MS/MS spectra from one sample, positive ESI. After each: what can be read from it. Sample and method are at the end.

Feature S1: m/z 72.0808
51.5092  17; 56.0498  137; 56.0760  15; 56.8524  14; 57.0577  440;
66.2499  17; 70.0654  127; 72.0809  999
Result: Composition C4H10N+; not identified further. RT = 50 s Collision energy 53.
Peaks:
72.0809 C4H10N+ precursor
56.0498 C3H6N+

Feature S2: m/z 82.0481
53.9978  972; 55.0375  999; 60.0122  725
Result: Composition C4H5N2+; not identified further. The selected precursor is its M+1 isotope peak. RT = 52 s Collision energy 53.

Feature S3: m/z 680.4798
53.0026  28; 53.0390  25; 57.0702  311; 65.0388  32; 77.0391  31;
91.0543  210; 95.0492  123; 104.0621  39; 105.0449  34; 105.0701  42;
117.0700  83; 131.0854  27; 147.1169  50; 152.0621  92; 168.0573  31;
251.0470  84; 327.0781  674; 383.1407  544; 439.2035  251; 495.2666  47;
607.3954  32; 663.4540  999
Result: Likely Tris(2,4-di-tert-butylphenyl)phosphate, CC(C)(C)c1ccc(OP(=O)(Oc2ccc(C(C)(C)C)cc2C(C)(C)C)Oc2ccc(C(C)(C)C)cc2C(C)(C)C)c(C(C)(C)C)c1 or a close isomer (C42H63O4P, [M+NH4]+). Class: Organic phosphoric acids and derivatives. RT = 52 s Collision energy 53.
Peaks:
663.4540 C42H64O4P+
495.2666 C30H40O4P+
439.2035 C26H32O4P+
383.1407 C22H24O4P+
327.0781 C18H16O4P+
251.0470 C12H12O4P+
147.1169 C11H15+
117.0700 C9H9+
105.0701 C8H9+
95.0492 C6H7O+
91.0543 C7H7+
57.0702 C4H9+
Possible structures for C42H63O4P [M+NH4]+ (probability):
Tris(2,4-di-tert-butylphenyl)phosphate, CC(C)(C)c1ccc(OP(=O)(Oc2ccc(C(C)(C)C)cc2C(C)(C)C)Oc2ccc(C(C)(C)C)cc2C(C)(C)C)c(C(C)(C)C)c1, p=0.34
tris(3,5-ditert-butylphenyl) phosphate, CC(C)(C)c1cc(OP(=O)(Oc2cc(C(C)(C)C)cc(C(C)(C)C)c2)Oc2cc(C(C)(C)C)cc(C(C)(C)C)c2)cc(C(C)(C)C)c1, p=0.06
tris[4-(2,4,4-trimethylpentan-2-yl)phenyl] phosphate, CC(C)(C)CC(C)(C)c1ccc(OP(=O)(Oc2ccc(C(C)(C)CC(C)(C)C)cc2)Oc2ccc(C(C)(C)CC(C)(C)C)cc2)cc1, p=0.05
tris(3,4-ditert-butylphenyl) phosphate, CC(C)(C)c1ccc(OP(=O)(Oc2ccc(C(C)(C)C)c(C(C)(C)C)c2)Oc2ccc(C(C)(C)C)c(C(C)(C)C)c2)cc1C(C)(C)C, p=0.03
not listed, p=0.52

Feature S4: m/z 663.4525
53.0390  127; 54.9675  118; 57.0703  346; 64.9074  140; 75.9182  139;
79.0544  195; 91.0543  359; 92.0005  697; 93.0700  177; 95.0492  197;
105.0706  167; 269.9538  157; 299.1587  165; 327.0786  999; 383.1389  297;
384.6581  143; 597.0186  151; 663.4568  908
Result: C42H64O4P+; most likely C42H63O4P as [M+H]+. No structure assigned. Class: Organic phosphoric acids and derivatives. A better scan would help confirm this. The spectrum may be mixed. RT = 55 s Collision energy 53.
Peaks:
663.4568 C42H64O4P+ precursor
327.0786 C18H16O4P+
105.0706 C8H9+
95.0492 C6H7O+
93.0700 C7H9+
91.0543 C7H7+
79.0544 C6H7+
57.0703 C4H9+
53.0390 C4H5+
Possible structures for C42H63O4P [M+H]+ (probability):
Tris(2,4-di-tert-butylphenyl)phosphate, CC(C)(C)c1ccc(OP(=O)(Oc2ccc(C(C)(C)C)cc2C(C)(C)C)Oc2ccc(C(C)(C)C)cc2C(C)(C)C)c(C(C)(C)C)c1, p=0.20
tris(3,4-ditert-butylphenyl) phosphate, CC(C)(C)c1ccc(OP(=O)(Oc2ccc(C(C)(C)C)c(C(C)(C)C)c2)Oc2ccc(C(C)(C)C)c(C(C)(C)C)c2)cc1C(C)(C)C, p=0.03
tris[4-(2,4,4-trimethylpentan-2-yl)phenyl] phosphate, CC(C)(C)CC(C)(C)c1ccc(OP(=O)(Oc2ccc(C(C)(C)CC(C)(C)C)cc2)Oc2ccc(C(C)(C)CC(C)(C)C)cc2)cc1, p=0.03
not listed, p=0.74

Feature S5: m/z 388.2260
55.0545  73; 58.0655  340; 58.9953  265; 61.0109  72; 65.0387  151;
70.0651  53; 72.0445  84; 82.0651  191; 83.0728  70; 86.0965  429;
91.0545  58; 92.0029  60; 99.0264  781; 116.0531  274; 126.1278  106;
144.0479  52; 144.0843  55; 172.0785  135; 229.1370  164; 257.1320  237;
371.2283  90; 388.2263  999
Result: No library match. Formula candidates: C18H34N3O4S+ (score 0.63, explains 88%). The first would be C18H33N3O4S as [M+H]+. Assuming C18H34N3O4S+: peaks explained: 257.1320 C12H21N2O2S+, 229.1370 C11H21N2OS+, 172.0785 C8H14NOS+, 144.0843 C7H14NS+, 144.0479 C6H10NOS+, 126.1278 C8H16N+, 116.0531 C5H10NS+, 99.0264 C5H7S+, 91.0545 C7H7+, 86.0965 C5H12N+, 82.0651 C5H8N+, 72.0445 C3H6NO+, 70.0651 C4H8N+, 65.0387 C5H5+, 61.0109 C2H5S+, 58.9953 C2H3S+, 58.0655 C3H8N+, 55.0545 C4H7+. RT = 59 s Collision energy 53.

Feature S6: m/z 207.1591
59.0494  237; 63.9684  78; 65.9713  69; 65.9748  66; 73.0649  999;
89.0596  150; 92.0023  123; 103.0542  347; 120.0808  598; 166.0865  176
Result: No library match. No formula scored well. Small ions: 120.0808 C8H10N+, 89.0596 C4H9O2+, 73.0649 C4H9O+, 59.0494 C3H7O+. Commonly read as 120.0808 (phenylalanine immonium), 89.0596 (polyethylene glycol unit), though other structures fit. RT = 60 s Collision energy 53.

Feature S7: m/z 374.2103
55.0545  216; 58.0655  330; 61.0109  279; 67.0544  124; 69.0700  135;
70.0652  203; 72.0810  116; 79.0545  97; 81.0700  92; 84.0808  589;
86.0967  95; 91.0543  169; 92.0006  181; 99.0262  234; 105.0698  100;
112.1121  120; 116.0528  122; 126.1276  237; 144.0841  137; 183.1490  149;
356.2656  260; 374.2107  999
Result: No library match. Formula candidates: C17H32N3O4S+ (score 0.27, explains 94%). Small ions: 126.1276 C8H16N+, 112.1121 C7H14N+, 105.0698 C8H9+, 91.0543 C7H7+, 86.0967 C5H12N+, 84.0808 C5H10N+, 81.0700 C6H9+, 79.0545 C6H7+, 72.0810 C4H10N+, 70.0652 C4H8N+, 69.0700 C5H9+, 67.0544 C5H7+, 58.0655 C3H8N+, 55.0545 C4H7+. Commonly read as 91.0543 (benzyl or tropylium), 86.0967 (leucine or isoleucine immonium), 84.0808 (lysine or pipecolate immonium), though other structures fit. RT = 62 s Collision energy 53.

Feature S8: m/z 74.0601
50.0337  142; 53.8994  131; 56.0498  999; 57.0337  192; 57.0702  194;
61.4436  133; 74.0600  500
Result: Tentatively Aminoacetone, CC(=O)CN (C3H7NO, [M+H]+). RT = 63 s Collision energy 53.
Peaks:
74.0600 C3H8NO+ precursor
57.0337 C3H5O+
56.0498 C3H6N+
Possible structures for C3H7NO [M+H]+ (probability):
Aminoacetone, CC(=O)CN, p=0.50
not listed, p=0.50

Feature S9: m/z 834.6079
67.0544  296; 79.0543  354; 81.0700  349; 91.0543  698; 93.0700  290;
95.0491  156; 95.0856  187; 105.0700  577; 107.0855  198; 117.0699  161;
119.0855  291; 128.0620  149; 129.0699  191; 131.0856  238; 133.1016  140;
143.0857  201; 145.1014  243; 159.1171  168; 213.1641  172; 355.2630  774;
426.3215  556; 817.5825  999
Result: Likely cholic acid, CC(CCC(=O)O)C1CCC2C3C(O)CC4CC(O)CCC4(C)C3CC(O)C12C or a close isomer (C24H40O5, [2M+NH4]+). Class: Steroids and steroid derivatives. Another ion of the same compound would help confirm this. RT = 63 s Collision energy 53.
Peaks:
817.5825 C48H81O10+
426.3215 C24H44NO5+
355.2630 C24H35O2+
213.1641 C16H21+
159.1171 C12H15+
145.1014 C11H13+
143.0857 C11H11+
133.1016 C10H13+
131.0856 C10H11+
129.0699 C10H9+
128.0620 C10H8+•
119.0855 C9H11+
117.0699 C9H9+
107.0855 C8H11+
105.0700 C8H9+
95.0856 C7H11+
95.0491 C6H7O+
93.0700 C7H9+
91.0543 C7H7+
81.0700 C6H9+
79.0543 C6H7+
67.0544 C5H7+

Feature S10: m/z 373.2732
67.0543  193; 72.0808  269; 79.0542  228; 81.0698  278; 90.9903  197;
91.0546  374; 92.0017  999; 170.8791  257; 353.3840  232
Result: Composition C24H37O3+; not identified further. May be an in-source fragment. Some main peaks are unassigned, so the spectrum may be mixed. The spectrum may be mixed. RT = 66 s Collision energy 53.

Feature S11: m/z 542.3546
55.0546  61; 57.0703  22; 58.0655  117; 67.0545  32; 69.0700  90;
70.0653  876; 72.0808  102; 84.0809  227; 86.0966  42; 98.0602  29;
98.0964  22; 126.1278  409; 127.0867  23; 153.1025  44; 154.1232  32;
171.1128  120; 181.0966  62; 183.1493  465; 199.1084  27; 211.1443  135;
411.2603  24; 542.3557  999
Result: Ion formula probably C26H48N5O7+. RT = 66 s Collision energy 53.
Peaks:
542.3557 C26H48N5O7+ precursor
211.1443 C11H19N2O2+
183.1493 C10H19N2O+
181.0966 C9H13N2O2+
171.1128 C8H15N2O2+
153.1025 C8H13N2O+
126.1278 C8H16N+
86.0966 C5H12N+
84.0809 C5H10N+
72.0808 C4H10N+
70.0653 C4H8N+
69.0700 C5H9+
58.0655 C3H8N+
55.0546 C4H7+

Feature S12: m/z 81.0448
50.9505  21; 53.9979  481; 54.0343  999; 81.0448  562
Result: C4H5N2+; most likely C4H4N2 as [M+H]+. No structure assigned. RT = 69 s Collision energy 53.
Peaks:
81.0448 C4H5N2+ precursor
54.0343 C3H4N+
Possible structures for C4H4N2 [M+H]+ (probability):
Pyrimidine, c1cncnc1, p=0.29
Pyridazine, c1ccnnc1, p=0.07
Pyrazine, c1cnccn1, p=0.07
not listed, p=0.57

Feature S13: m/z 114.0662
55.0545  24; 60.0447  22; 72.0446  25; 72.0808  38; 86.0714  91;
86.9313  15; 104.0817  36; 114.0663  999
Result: [M+H]+ of C4H7N3O; a weak lead is Creatinine, CN1CC(=O)NC1=N or something close to it. RT = 69 s Collision energy 53.
Peaks:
114.0663 C4H8N3O+ precursor
86.0714 C3H8N3+
72.0446 C3H6NO+
60.0447 C2H6NO+
Possible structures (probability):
Creatinine, CN1CC(=O)NC1=N as [M+H]+, p=0.33
Creatine, CN(CC(=O)O)C(=N)N as [M+H-H2O]+, p=0.06
not listed, p=0.61

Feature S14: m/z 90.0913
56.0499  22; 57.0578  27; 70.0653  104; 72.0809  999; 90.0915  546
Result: Likely Dimethylethanolamine, CN(C)CCO (C4H11NO, [M+H]+). Class: Organonitrogen compounds. RT = 70 s Collision energy 53.
Peaks:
90.0915 C4H12NO+ precursor
72.0809 C4H10N+
Possible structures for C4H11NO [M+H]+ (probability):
Dimethylethanolamine, CN(C)CCO, p=0.77
not listed, p=0.23

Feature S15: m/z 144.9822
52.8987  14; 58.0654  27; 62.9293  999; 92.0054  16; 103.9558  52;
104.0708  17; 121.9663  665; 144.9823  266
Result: Likely inorganic or metal-containing ion. RT = 70 s Collision energy 53.

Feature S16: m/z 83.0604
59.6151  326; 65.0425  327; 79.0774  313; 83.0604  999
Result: Ion formula probably C4H7N2+. A better scan would help confirm this. RT = 72 s Collision energy 53.

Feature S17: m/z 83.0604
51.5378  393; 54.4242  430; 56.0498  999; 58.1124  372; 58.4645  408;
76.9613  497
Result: Composition C4H7N2+; not identified further. A better scan would help confirm this. Some main peaks are unassigned, so the spectrum may be mixed. RT = 73 s Collision energy 53.

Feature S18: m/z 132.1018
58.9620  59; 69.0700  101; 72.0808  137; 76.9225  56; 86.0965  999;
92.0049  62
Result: [M+H]+ of C6H13NO2; a weak lead is Leucine, CC(C)CC(N)C(=O)O or something close to it. Class: Carboxylic acids and derivatives. RT = 73 s Collision energy 53.
Peaks:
86.0965 C5H12N+
72.0808 C4H10N+
69.0700 C5H9+
Possible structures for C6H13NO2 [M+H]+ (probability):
Leucine, CC(C)CC(N)C(=O)O, p=0.28
Isoleucine, CCC(C)C(N)C(=O)O, p=0.09
not listed, p=0.63

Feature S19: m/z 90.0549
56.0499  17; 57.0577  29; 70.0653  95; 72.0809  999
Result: Composition C3H8NO2+; not identified further. Some main peaks are unassigned, so the spectrum may be mixed. The spectrum may be mixed. RT = 76 s Collision energy 53.

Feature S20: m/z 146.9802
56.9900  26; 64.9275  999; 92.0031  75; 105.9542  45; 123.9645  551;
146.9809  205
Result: Likely inorganic or metal-containing ion. RT = 76 s Collision energy 53.

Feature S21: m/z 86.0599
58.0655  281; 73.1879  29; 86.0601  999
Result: Composition C4H8NO+; not identified further. A better scan would help confirm this. RT = 76 s Collision energy 53.
Peaks:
86.0601 C4H8NO+ precursor
58.0655 C3H8N+

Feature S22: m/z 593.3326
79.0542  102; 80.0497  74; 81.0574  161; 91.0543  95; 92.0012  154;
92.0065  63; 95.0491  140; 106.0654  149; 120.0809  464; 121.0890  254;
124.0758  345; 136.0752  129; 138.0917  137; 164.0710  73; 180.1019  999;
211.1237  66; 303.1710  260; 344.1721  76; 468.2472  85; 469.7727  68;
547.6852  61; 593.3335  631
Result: C33H45N4O6+; most likely C33H44N4O6 as [M+H]+. No structure assigned. Class: Tetrapyrroles and derivatives. RT = 76 s Collision energy 53.
Peaks:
593.3335 C33H45N4O6+ precursor
303.1710 C17H23N2O3+
211.1237 C14H15N2+
180.1019 C10H14NO2+
164.0710 C9H10NO2+
138.0917 C8H12NO+
136.0752 C8H10NO+
124.0758 C7H10NO+
121.0890 C8H11N+•
120.0809 C8H10N+
106.0654 C7H8N+
95.0491 C6H7O+
92.0012 C4N2O+•
91.0543 C7H7+
80.0497 C5H6N+
79.0542 C6H7+
Possible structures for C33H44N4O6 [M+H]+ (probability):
Urobilinogen, CCC1=C(C)C(Cc2[nH]c(Cc3[nH]c(CC4NC(=O)C(C)=C4CC)c(C)c3CCC(=O)O)c(CCC(=O)O)c2C)NC1=O, p=0.52
CCC1=C(C)C(Cc2[nH]c(Cc3[nH]c(CC4NC(=O)C(CC)=C4C)c(C)c3CCC(=O)O)c(CCC(=O)O)c2C)NC1=O, p=0.07
not listed, p=0.41

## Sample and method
Organism: Mus musculus
Acquired on: Thermo Q Exactive Orbitrap
Preparation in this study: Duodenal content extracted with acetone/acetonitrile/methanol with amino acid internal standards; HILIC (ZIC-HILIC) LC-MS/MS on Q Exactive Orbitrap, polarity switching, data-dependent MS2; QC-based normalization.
Material: duodenum intestinal content
Time: 4 h after injection
Dose: 3 µg per mouse
Treatment: intracerebroventricular leptin
Sample metadata: treatment group: Leptin
Title: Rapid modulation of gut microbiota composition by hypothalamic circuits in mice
